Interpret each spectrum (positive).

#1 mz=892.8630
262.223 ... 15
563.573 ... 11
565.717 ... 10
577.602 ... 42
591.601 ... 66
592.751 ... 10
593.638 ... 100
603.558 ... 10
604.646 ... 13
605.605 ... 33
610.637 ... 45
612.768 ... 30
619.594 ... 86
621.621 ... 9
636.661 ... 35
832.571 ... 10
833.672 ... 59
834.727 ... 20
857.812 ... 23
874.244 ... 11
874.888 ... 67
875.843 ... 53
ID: Best ion formula, uncertain: C57H114NO5+. RT 73.2 min.

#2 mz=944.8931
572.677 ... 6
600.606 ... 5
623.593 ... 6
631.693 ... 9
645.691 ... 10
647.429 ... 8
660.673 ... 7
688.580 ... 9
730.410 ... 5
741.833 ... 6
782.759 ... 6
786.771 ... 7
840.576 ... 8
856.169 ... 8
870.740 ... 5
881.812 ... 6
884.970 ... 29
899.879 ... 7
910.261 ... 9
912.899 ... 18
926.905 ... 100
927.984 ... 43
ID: Best ion formula, uncertain: C61H118NO5+. A better scan would help confirm this. RT 73.2 min.

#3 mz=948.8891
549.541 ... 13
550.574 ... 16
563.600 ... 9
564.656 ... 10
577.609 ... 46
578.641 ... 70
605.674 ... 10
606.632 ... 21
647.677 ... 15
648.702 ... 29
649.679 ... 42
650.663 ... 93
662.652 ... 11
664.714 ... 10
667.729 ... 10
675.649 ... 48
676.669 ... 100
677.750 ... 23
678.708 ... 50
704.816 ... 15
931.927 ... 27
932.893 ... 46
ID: Best ion formula, uncertain: C60H118NO6+. RT 73.3 min.

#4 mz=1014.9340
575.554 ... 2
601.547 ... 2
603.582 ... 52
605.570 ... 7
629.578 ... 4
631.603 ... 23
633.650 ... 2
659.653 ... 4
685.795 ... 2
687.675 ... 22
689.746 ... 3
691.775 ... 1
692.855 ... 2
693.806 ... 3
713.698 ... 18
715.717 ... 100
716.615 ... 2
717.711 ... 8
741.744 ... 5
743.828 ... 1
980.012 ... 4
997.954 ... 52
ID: Composition C65H124NO6+; not identified further. A better scan would help confirm this. RT 73.3 min.

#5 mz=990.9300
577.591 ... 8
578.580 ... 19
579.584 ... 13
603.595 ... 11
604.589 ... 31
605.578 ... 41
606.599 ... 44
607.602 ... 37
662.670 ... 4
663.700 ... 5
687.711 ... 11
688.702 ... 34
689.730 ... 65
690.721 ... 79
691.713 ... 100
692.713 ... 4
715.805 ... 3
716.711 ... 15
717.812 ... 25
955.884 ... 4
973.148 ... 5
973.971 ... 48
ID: Best ion formula, uncertain: C63H122NO6+. What was isolated is the M+2 isotope of that ion. RT 73.3 min.

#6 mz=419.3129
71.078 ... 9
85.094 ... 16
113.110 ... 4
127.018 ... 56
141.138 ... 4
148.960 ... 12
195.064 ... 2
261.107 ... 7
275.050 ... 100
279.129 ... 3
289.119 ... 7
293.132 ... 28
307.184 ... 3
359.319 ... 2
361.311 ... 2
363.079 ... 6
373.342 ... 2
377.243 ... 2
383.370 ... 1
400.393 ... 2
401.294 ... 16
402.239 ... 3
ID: Best ion formula, uncertain: C26H43O4+. Some main peaks are unassigned, so the spectrum may be mixed. RT 73.4 min.

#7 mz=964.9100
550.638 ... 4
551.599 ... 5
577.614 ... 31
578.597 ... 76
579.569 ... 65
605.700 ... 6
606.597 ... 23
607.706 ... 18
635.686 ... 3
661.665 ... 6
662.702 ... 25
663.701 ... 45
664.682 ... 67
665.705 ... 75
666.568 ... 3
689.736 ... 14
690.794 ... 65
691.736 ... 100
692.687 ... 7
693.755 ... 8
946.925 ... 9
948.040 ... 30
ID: Best ion formula, uncertain: C61H120NO6+. What was isolated is the M+2 isotope of that ion. RT 73.5 min.

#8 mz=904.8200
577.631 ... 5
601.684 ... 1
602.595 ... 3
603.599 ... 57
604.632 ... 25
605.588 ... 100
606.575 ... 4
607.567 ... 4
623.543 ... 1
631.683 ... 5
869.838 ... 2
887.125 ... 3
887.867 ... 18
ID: Best ion formula, uncertain: C57H108NO6+. What was isolated is the M+2 isotope of that ion. RT 73.5 min.

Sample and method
Organism: Mus musculus
Acquired on: LTQ Orbitrap Velos
Method: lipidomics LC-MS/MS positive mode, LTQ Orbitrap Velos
Material: lung
Time: 4 days
Project: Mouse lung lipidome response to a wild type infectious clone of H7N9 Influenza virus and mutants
